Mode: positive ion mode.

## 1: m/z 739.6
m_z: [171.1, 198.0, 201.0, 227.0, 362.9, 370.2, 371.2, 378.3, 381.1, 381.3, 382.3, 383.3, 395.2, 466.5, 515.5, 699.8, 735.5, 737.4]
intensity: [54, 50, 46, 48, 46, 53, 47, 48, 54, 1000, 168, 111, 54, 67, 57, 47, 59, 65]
Best ion formula, uncertain: C42H84NaO8+. This scan alone may not settle the call. It comes off at 9.3 min.

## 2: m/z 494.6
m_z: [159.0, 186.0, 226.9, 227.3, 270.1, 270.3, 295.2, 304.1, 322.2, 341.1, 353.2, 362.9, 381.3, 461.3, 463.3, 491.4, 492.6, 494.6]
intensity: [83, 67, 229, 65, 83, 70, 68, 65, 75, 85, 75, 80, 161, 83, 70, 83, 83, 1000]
Best ion formula, uncertain: C34H72N+. This scan alone may not settle the call. It comes off at 9.7 min.

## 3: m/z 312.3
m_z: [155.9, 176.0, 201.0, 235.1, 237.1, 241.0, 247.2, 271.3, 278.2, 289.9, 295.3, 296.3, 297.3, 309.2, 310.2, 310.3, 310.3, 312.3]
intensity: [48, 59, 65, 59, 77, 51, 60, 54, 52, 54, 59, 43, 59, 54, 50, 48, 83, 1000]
Best ion formula, uncertain: C20H42NO+. This scan alone may not settle the call. It comes off at 9.7 min.

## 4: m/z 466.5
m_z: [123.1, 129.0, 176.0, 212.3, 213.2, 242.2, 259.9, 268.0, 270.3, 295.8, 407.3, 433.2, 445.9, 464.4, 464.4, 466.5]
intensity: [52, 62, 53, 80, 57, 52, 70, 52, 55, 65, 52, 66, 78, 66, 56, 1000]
Best ion formula, uncertain: C32H68N+. This scan alone may not settle the call. It comes off at 9.8 min.

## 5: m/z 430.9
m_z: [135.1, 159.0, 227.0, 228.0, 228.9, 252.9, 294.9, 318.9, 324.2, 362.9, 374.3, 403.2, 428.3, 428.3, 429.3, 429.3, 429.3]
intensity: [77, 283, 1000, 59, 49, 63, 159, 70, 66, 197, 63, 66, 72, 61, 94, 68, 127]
Reads as inorganic or metal-containing ion. It comes off at 10.1 min.

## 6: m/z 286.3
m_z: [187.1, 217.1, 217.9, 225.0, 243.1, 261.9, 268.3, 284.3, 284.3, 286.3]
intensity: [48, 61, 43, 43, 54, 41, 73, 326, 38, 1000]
Ion formula C18H40NO+; adduct and structure open. This scan alone may not settle the call. It comes off at 10.1 min.

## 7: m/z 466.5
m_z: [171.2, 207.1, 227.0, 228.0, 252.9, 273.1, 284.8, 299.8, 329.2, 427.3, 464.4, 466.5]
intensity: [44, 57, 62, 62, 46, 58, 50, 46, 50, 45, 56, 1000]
Best ion formula, uncertain: C32H68N+. This scan alone may not settle the call. It comes off at 10.3 min.

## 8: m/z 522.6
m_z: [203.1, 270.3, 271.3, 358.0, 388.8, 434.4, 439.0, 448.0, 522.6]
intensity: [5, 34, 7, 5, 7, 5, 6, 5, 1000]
Best ion formula, uncertain: C36H76N+. This scan alone may not settle the call. It comes off at 10.3 min.

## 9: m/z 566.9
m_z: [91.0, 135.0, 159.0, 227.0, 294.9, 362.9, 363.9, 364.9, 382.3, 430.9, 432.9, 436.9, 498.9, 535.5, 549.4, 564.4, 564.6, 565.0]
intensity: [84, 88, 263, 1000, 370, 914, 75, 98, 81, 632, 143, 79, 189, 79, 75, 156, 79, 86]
Reads as inorganic or metal-containing ion. It comes off at 10.7 min.

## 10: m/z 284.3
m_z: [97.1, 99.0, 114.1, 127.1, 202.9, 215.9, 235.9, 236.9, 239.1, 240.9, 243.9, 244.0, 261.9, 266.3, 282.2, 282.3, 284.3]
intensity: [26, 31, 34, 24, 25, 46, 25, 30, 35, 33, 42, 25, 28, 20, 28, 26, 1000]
Best ion formula, uncertain: C18H38NO+. This scan alone may not settle the call. It comes off at 10.7 min.

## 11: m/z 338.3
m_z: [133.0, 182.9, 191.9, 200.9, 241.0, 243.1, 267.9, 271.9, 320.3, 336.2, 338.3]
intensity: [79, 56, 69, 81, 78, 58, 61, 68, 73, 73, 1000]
Best ion formula, uncertain: C22H44NO+. This scan alone may not settle the call. It comes off at 11.0 min.

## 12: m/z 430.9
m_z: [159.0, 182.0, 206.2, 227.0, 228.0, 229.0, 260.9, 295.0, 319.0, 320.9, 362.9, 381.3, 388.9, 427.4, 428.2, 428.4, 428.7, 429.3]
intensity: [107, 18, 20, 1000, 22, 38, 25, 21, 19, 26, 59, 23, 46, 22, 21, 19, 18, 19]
Reads as inorganic or metal-containing ion. It comes off at 11.1 min.

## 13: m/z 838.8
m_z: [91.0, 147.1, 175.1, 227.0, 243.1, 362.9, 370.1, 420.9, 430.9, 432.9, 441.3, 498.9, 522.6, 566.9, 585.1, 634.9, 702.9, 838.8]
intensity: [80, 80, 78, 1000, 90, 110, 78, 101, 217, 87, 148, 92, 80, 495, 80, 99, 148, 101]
Likely salt cluster ion: C12H8O20F6Na11+. This scan alone may not settle the call. It comes off at 11.1 min.

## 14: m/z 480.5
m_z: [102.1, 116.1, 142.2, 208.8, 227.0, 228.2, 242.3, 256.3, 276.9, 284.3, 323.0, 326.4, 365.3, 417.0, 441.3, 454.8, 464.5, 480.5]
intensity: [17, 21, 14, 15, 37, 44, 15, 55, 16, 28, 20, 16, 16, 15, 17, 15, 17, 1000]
Best ion formula, uncertain: C32H66NO+. This scan alone may not settle the call. It comes off at 11.1 min.

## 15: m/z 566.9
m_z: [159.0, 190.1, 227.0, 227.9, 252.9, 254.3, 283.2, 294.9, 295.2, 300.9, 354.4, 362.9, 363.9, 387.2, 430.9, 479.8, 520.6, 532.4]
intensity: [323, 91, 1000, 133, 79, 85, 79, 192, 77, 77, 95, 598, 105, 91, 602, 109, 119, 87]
Reads as inorganic or metal-containing ion. It comes off at 11.2 min.

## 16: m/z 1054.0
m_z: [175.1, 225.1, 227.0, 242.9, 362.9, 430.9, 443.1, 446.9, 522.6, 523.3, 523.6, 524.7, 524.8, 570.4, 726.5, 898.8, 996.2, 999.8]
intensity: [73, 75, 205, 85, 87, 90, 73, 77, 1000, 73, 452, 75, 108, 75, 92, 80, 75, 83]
Best ion formula, uncertain: C68H126NO6+. The selected precursor is its M+1 isotope peak. It comes off at 11.3 min.

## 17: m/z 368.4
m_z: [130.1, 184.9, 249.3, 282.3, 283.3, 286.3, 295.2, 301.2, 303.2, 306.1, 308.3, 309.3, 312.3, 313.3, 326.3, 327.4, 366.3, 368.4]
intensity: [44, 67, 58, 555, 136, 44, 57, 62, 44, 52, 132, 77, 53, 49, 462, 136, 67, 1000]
Best ion formula, uncertain: C23H46NO2+. This scan alone may not settle the call. It comes off at 11.3 min.

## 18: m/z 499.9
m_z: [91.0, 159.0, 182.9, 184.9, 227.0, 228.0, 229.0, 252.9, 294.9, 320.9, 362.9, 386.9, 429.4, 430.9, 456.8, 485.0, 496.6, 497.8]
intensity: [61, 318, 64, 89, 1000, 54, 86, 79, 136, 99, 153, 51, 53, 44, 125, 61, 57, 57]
Reads as inorganic or metal-containing ion. It comes off at 11.4 min.

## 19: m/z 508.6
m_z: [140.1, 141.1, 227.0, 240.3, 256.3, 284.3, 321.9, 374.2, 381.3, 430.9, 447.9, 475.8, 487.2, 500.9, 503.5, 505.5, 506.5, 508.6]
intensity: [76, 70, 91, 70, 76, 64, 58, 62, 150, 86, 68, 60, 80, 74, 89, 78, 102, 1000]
Best ion formula, uncertain: C35H74N+. This scan alone may not settle the call. It comes off at 11.4 min.

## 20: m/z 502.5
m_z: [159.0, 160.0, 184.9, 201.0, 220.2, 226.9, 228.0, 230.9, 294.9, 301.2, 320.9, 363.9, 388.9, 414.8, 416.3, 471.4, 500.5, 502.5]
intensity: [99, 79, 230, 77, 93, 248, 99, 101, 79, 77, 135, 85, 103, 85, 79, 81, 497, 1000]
Best ion formula, uncertain: C32H65NNaO+. This ion alone may not settle the call. It comes off at 11.5 min.

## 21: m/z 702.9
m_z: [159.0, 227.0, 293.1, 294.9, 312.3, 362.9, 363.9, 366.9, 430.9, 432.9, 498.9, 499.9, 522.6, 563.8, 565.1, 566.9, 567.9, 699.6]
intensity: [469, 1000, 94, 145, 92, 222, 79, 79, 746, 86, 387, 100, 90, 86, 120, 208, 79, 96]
Likely salt cluster ion: C10H6O16F6Na9+. It comes off at 11.6 min.

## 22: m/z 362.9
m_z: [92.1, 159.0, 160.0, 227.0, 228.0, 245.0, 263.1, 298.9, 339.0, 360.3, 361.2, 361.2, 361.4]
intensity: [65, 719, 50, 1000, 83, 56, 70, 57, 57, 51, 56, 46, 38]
Reads as inorganic or metal-containing ion. It comes off at 11.6 min.

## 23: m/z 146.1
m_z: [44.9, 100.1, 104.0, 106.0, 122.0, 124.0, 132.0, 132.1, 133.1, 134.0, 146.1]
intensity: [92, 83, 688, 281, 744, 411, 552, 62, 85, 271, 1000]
Reads as inorganic or metal-containing ion. It comes off at 11.6 min.

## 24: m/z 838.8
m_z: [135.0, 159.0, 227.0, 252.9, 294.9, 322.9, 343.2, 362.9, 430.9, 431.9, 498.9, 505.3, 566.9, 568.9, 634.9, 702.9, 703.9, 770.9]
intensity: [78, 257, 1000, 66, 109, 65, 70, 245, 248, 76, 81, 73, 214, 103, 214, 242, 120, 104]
Likely salt cluster ion: C12H8O20F6Na11+. It comes off at 11.6 min.

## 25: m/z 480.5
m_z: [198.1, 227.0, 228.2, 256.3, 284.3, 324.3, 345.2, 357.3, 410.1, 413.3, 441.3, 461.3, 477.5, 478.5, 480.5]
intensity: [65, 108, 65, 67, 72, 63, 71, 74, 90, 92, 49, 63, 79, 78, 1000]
Best ion formula, uncertain: C32H66NO+. This scan alone may not settle the call. It comes off at 11.6 min.

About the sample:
Organism or sample type: Cyanobacteria
MS platform: maXis
Preparation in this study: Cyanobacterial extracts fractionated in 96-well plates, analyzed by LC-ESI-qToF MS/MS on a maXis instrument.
Sample: method: LC-ESI-qToF MS/MS, maXis
Study: Cyanobacteria
